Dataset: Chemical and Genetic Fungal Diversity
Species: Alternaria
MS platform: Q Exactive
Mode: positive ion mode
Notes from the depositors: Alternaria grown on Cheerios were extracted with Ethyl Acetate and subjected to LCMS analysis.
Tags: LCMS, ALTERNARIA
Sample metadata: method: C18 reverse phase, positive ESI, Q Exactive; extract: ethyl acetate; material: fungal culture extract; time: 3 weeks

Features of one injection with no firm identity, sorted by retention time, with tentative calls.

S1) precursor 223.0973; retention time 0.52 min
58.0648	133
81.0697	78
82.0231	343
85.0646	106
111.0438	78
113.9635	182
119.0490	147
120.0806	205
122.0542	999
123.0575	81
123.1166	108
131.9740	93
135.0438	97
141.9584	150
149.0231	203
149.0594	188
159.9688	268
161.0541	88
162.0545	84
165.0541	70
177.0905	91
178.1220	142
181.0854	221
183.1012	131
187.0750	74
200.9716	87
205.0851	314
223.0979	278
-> Fragments with one fitting formula: 111.0438 C6H7O2+, 85.0646 C5H9O+, 81.0697 C6H9+, 58.0648 C3H8N+.

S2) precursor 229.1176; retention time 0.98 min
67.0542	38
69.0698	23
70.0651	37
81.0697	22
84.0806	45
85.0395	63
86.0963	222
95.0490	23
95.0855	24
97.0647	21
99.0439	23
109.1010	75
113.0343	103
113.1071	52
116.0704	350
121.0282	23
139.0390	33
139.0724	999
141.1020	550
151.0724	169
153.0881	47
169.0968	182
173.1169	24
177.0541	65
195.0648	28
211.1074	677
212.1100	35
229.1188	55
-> Ion C10H17N2O4+, likely [M+H]+ of C10H16N2O4; structure open.
Annotated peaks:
m/z 84.0806 C5H10N+
m/z 85.0395 C3H5N2O+
m/z 86.0963 C5H12N+
m/z 109.1010 C8H13+
m/z 113.0343 C4H5N2O2+
m/z 113.1071 C6H13N2+
m/z 116.0704 C5H10NO2+
m/z 141.1020 C7H13N2O+ loss of C3H4O3
m/z 169.0968 C8H13N2O2+ loss of C2H4O2
m/z 211.1074 C10H15N2O3+ loss of H2O
m/z 229.1188 C10H17N2O4+ (precursor)
Structure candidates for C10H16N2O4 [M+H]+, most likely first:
CC(C)CC1NC(=O)C(CC(=O)O)NC1=O: 23%
other: 77%

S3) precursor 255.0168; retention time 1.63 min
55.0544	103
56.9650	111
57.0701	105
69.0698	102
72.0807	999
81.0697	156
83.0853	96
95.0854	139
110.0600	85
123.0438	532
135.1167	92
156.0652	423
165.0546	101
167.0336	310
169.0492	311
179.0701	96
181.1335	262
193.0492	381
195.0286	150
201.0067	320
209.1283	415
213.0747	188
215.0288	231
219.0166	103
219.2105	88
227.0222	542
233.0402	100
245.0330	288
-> Losses from the precursor: CO to 227.0222. Fragments with one fitting formula: 123.0438 C7H7O2+, 69.0698 C5H9+, 57.0701 C4H9+, 55.0544 C4H7+.

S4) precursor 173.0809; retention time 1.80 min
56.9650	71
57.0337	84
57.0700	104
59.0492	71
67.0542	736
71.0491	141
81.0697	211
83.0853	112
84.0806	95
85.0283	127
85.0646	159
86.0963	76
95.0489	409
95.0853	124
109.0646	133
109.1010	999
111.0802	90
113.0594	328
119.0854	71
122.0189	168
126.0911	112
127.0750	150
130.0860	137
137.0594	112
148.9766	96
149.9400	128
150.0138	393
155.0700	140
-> Ion C8H13O4+, likely [M+H]+ of C8H12O4; structure open.
Annotated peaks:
m/z 57.0337 C3H5O+
m/z 57.0700 C4H9+
m/z 59.0492 C3H7O+
m/z 67.0542 C5H7+
m/z 71.0491 C4H7O+
m/z 81.0697 C6H9+ loss of C2H4O4
m/z 83.0853 C6H11+ loss of C2H2O4
m/z 85.0283 C4H5O2+ loss of C4H8O2
m/z 85.0646 C5H9O+ loss of C3H4O3
m/z 95.0489 C6H7O+ loss of C2H6O3
m/z 95.0853 C7H11+ loss of CH2O4
m/z 109.0646 C7H9O+ loss of CH2O2 + H2O
m/z 111.0802 C7H11O+ loss of CH2O3
m/z 113.0594 C6H9O2+ loss of C2H4O2
m/z 127.0750 C7H11O2+ loss of CH2O2
m/z 137.0594 C8H9O2+ loss of 2 H2O
m/z 155.0700 C8H11O3+ loss of H2O

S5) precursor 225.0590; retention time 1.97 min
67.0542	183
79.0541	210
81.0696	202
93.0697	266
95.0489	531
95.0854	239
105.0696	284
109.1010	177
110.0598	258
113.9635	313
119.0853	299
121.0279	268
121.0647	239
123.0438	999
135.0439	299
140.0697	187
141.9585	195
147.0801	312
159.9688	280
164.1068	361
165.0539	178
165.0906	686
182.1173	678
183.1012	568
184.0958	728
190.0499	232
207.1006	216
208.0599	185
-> Fragments with one fitting formula: 123.0438 C7H7O2+, 121.0647 C8H9O+, 119.0853 C9H11+, 105.0696 C8H9+, 95.0854 C7H11+, 95.0489 C6H7O+, 93.0697 C7H9+, 81.0696 C6H9+, 79.0541 C6H7+, 67.0542 C5H7+.

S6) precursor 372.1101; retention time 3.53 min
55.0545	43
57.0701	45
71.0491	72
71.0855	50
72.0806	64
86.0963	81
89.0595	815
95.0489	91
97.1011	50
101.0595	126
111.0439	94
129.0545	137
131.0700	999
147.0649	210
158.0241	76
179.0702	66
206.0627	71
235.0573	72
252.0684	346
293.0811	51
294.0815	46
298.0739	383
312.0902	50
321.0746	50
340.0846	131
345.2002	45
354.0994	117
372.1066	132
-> Ion formula probably C16H22NO7S+.
Annotated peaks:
m/z 55.0545 C4H7+
m/z 57.0701 C4H9+
m/z 71.0491 C4H7O+
m/z 71.0855 C5H11+
m/z 72.0806 C4H10N+
m/z 86.0963 C5H12N+
m/z 89.0595 C4H9O2+
m/z 95.0489 C6H7O+
m/z 97.1011 C7H13+
m/z 101.0595 C5H9O2+
m/z 111.0439 C6H7O2+
m/z 129.0545 C6H9O3+
m/z 131.0700 C6H11O3+
m/z 147.0649 C6H11O4+
m/z 179.0702 C10H11O3+
m/z 206.0627 C11H12NOS+
m/z 252.0684 C12H14NO3S+
m/z 298.0739 C13H16NO5S+ loss of C3H6O2
m/z 312.0902 C14H18NO5S+ loss of C2H4O2
m/z 340.0846 C15H18NO6S+ loss of CH4O
m/z 354.0994 C16H20NO6S+ loss of H2O
m/z 372.1066 C16H22NO7S+ (precursor)
Structure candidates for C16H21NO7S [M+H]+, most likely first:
COC(=O)CC1CC2c3cc(NS(C)(=O)=O)ccc3OC2C(CO)O1: 21%
other: 79%

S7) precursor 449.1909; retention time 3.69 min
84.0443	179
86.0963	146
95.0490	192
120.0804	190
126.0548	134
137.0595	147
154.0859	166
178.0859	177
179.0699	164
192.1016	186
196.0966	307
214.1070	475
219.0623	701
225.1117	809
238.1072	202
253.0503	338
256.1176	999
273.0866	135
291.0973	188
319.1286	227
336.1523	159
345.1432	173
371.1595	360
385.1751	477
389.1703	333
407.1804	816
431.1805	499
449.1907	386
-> Ion C22H29N2O8+, likely [M+H]+ of C22H28N2O8; structure open.
Annotated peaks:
m/z 84.0443 C4H6NO+
m/z 86.0963 C5H12N+
m/z 95.0490 C6H7O+
m/z 120.0804 C8H10N+
m/z 126.0548 C6H8NO2+
m/z 137.0595 C8H9O2+
m/z 154.0859 C8H12NO2+
m/z 178.0859 C10H12NO2+
m/z 179.0699 C10H11O3+
m/z 192.1016 C11H14NO2+
m/z 196.0966 C10H14NO3+
m/z 214.1070 C10H16NO4+
m/z 225.1117 C12H17O4+
m/z 238.1072 C12H16NO4+
m/z 256.1176 C12H18NO5+
m/z 273.0866 C14H13N2O4+
m/z 291.0973 C14H15N2O5+
m/z 319.1286 C16H19N2O5+
m/z 345.1432 C18H21N2O5+
m/z 371.1595 C20H23N2O5+ loss of C2H6O3
m/z 385.1751 C21H25N2O5+ loss of CH2O2 + H2O
m/z 389.1703 C20H25N2O6+ loss of C2H4O2
m/z 407.1804 C20H27N2O7+ loss of C2H2O
m/z 431.1805 C22H27N2O7+ loss of H2O
m/z 449.1907 C22H29N2O8+ (precursor)

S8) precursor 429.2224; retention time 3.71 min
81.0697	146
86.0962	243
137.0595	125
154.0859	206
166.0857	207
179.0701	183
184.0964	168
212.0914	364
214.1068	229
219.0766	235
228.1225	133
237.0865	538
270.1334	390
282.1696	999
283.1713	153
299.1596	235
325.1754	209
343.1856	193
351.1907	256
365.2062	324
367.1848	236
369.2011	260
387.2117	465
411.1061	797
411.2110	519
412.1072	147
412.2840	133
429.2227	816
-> Ion formula probably C20H33N2O8+.
Annotated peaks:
m/z 81.0697 C6H9+
m/z 86.0962 C5H12N+
m/z 137.0595 C8H9O2+
m/z 154.0859 C8H12NO2+
m/z 166.0857 C9H12NO2+
m/z 179.0701 C10H11O3+
m/z 184.0964 C9H14NO3+
m/z 212.0914 C10H14NO4+
m/z 214.1068 C10H16NO4+
m/z 219.0766 C11H11N2O3+
m/z 228.1225 C11H18NO4+
m/z 237.0865 C11H13N2O4+
m/z 270.1334 C13H20NO5+
m/z 282.1696 C15H24NO4+
m/z 299.1596 C14H23N2O5+
m/z 325.1754 C16H25N2O5+
m/z 343.1856 C16H27N2O6+ loss of C4H6O2
m/z 351.1907 C18H27N2O5+ loss of C2H6O3
m/z 365.2062 C19H29N2O5+ loss of CH2O2 + H2O
m/z 367.1848 C18H27N2O6+ loss of C2H6O2
m/z 369.2011 C18H29N2O6+ loss of C2H4O2
m/z 387.2117 C18H31N2O7+ loss of C2H2O
m/z 411.2110 C20H31N2O7+ loss of H2O
m/z 429.2227 C20H33N2O8+ (precursor)

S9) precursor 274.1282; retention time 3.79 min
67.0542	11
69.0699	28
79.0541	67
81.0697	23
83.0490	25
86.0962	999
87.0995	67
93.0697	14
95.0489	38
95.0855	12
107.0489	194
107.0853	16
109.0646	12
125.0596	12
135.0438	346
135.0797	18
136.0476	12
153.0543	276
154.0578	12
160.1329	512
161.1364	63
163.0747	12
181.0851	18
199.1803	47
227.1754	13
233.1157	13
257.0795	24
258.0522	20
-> Composition C12H20NO6+; not identified further. A better scan would help confirm this.
Annotated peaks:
m/z 79.0541 C6H7+
m/z 107.0489 C7H7O+
m/z 135.0438 C8H7O2+
m/z 153.0543 C8H9O3+
m/z 160.1329 C8H18NO2+

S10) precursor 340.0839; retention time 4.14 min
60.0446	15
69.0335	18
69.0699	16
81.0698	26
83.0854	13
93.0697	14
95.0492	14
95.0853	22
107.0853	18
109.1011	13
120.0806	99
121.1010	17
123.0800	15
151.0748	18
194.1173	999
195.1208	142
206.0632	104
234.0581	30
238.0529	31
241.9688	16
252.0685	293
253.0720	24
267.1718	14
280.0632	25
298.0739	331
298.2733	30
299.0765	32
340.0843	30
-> Ion formula probably C15H18NO6S+.
Annotated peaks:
m/z 120.0806 C8H10N+
m/z 194.1173 C11H16NO2+
m/z 206.0632 C11H12NOS+
m/z 252.0685 C12H14NO3S+ loss of C3H4O3
m/z 298.0739 C13H16NO5S+ loss of C2H2O
m/z 340.0843 C15H18NO6S+ (precursor)

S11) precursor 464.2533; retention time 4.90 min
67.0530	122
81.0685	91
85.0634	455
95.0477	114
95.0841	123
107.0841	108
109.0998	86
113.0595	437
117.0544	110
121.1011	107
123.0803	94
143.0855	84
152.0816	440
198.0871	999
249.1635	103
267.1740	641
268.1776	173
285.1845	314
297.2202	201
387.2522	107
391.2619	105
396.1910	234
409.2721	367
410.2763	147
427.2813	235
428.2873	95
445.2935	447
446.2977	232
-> Ion formula probably C27H34N3O4+.
Annotated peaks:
m/z 95.0477 C4H5N3+•
m/z 113.0595 C6H9O2+
m/z 117.0544 C5H9O3+
m/z 121.1011 C9H13+
m/z 123.0803 C8H11O+
m/z 143.0855 C11H11+
m/z 152.0816 C7H10N3O+
m/z 198.0871 C8H12N3O3+
m/z 249.1635 C19H21+
m/z 267.1740 C19H23O+
m/z 285.1845 C19H25O2+
m/z 297.2202 C21H29O+
m/z 391.2619 C25H33N3O+•
m/z 396.1910 C22H26N3O4+ loss of C5H8

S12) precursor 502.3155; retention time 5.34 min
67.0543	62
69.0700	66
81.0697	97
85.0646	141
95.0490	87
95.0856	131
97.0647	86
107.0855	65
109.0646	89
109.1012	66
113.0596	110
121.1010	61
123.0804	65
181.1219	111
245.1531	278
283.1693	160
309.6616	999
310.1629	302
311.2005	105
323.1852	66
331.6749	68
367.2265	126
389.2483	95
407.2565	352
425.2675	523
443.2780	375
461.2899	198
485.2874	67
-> Ion formula probably C29H44NO6+.
Annotated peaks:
m/z 67.0543 C5H7+
m/z 69.0700 C5H9+
m/z 81.0697 C6H9+
m/z 85.0646 C5H9O+
m/z 95.0490 C6H7O+
m/z 95.0856 C7H11+
m/z 97.0647 C6H9O+
m/z 107.0855 C8H11+
m/z 109.0646 C7H9O+
m/z 109.1012 C8H13+
m/z 113.0596 C6H9O2+
m/z 121.1010 C9H13+
m/z 123.0804 C8H11O+
m/z 181.1219 C11H17O2+
m/z 245.1531 C16H21O2+
m/z 283.1693 C19H23O2+
m/z 311.2005 C21H27O2+
m/z 323.1852 C18H27O5+
m/z 367.2265 C24H31O3+
m/z 389.2483 C27H33O2+
m/z 407.2565 C27H35O3+ loss of C2H9NO3
m/z 425.2675 C27H37O4+ loss of C2H7NO2
m/z 443.2780 C27H39O5+ loss of C2H5NO
m/z 461.2899 C27H41O6+ loss of C2H3N
m/z 485.2874 C29H41O6+ loss of NH3

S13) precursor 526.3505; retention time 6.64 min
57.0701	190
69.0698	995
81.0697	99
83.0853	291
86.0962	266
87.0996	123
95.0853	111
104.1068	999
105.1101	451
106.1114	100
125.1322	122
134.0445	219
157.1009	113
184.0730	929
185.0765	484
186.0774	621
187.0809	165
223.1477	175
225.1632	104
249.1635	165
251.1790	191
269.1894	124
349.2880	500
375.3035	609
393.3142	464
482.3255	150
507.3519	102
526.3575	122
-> Candidate ion formulas, none certain: C32H48NO5+ (score 0.15, explains 76%). Fragments with one fitting formula: 157.1009 C12H13+, 125.1322 C9H17+, 104.1068 C5H14NO+, 95.0853 C7H11+, 86.0962 C5H12N+, 83.0853 C6H11+, 81.0697 C6H9+, 69.0698 C5H9+, 57.0701 C4H9+.

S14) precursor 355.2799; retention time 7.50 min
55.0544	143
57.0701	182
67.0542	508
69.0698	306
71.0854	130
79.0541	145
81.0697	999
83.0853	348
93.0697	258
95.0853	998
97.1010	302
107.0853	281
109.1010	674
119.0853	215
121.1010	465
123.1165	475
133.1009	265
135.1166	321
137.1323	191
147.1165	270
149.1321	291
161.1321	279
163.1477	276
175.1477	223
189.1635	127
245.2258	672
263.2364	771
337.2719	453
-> Ion formula probably C19H40NaO4+. A better scan would help confirm this.
Annotated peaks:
m/z 55.0544 C4H7+
m/z 57.0701 C4H9+
m/z 67.0542 C5H7+
m/z 69.0698 C5H9+
m/z 71.0854 C5H11+
m/z 79.0541 C6H7+
m/z 81.0697 C6H9+
m/z 83.0853 C6H11+
m/z 93.0697 C7H9+
m/z 95.0853 C7H11+
m/z 97.1010 C7H13+
m/z 107.0853 C8H11+
m/z 109.1010 C8H13+
m/z 119.0853 C9H11+
m/z 121.1010 C9H13+
m/z 123.1165 C9H15+
m/z 133.1009 C10H13+
m/z 135.1166 C10H15+
m/z 137.1323 C10H17+
m/z 147.1165 C11H15+
m/z 149.1321 C11H17+
m/z 161.1321 C12H17+
m/z 163.1477 C12H19+
m/z 175.1477 C13H19+
m/z 189.1635 C14H21+
m/z 245.2258 C18H29+
m/z 263.2364 C18H31O+ loss of CH9NaO3
m/z 337.2719 C19H38NaO3+ loss of H2O

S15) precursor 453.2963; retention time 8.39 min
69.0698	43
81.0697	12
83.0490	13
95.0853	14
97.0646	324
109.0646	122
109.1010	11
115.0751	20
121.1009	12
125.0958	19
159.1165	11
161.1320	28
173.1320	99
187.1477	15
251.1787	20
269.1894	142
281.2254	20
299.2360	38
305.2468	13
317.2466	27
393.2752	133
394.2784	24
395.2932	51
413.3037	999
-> Ion formula probably C29H41O4+.
Annotated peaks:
m/z 69.0698 C5H9+
m/z 97.0646 C6H9O+
m/z 109.0646 C7H9O+
m/z 173.1320 C13H17+
m/z 269.1894 C19H25O+
m/z 395.2932 C27H39O2+ loss of C2H2O2
